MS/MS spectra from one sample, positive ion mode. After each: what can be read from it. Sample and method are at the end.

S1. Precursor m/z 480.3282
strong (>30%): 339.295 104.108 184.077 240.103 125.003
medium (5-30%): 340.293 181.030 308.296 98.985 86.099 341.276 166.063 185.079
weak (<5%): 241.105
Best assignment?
Small ions: 104.108 C5H14NO+. Possible markers: 104.108 (choline). Candidate ion formulas, none certain: C26H46N3O3S+ (score 0.11, explains 87%). tR 3.8 min.

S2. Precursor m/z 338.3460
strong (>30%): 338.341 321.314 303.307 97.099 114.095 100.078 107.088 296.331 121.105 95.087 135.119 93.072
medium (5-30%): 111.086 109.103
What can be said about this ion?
Probably FA 22:1 amide, C22H43NO, as [M+H]+. tR 7.3 min.

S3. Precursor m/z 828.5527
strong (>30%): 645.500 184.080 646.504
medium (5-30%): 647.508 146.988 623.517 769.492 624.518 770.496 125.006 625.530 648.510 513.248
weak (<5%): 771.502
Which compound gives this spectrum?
Tentative composition C46H80NNaO8P+. A better scan would help confirm this. tR 9.6 min.

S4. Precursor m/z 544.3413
strong (>30%): 184.077 [C12H10NO+]
medium (5-30%): 104.109 [C5H14NO+] 483.249 544.339 [C28H51NO7P+ precursor] 125.003 526.327 [C28H49NO6P+ (H2O lost)] 185.080
weak (<5%): 484.250
Which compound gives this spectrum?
Probably LPC 20:4, C28H50NO7P, as [M+H]+. tR 3.4 min.

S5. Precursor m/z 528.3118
strong (>30%): 387.290 [C25H39O3+]
medium (5-30%): 388.294 389.297 385.264 184.076 [C12H10NO+] 356.295 [C24H38NO+] 104.110 119.086 [C9H11+] 117.076 185.088 133.104 107.092 386.285 [C21H41NO3P+] 105.074
Annotation?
Tentative composition C27H47NO7P+. Class: Glycerophospholipids. tR 3.7 min.

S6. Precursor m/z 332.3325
strong (>30%): 332.335 [C23H42N+ precursor] 240.271 [C16H34N+ (C7H8 lost)] 91.055 [C7H7+]
medium (5-30%): 241.272 294.768 329.211
weak (<5%): 92.048 [C6H6N+] 330.199
Identity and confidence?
[M]+ of C23H42N; a weak lead is Benzyl-dimethyl-tetradecylammonium, CCCCCCCCCCCCCC[N+](C)(C)Cc1ccccc1 or something close to it. Class: Benzene and substituted derivatives. tR 7.9 min.
Structure candidates for C23H42N [M]+, most likely first: 61% Benzyl-dimethyl-tetradecylammonium, CCCCCCCCCCCCCC[N+](C)(C)Cc1ccccc1; 39% other

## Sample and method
Instrument: micrOTOF-Q II
Preparation in this study: Heart tissue extracted into aqueous and organic phases; analysed by LC-MS on a micrOTOF-Q II.
Sample: run type: pooled QC
Dataset: Determinants of Chagas disease progression
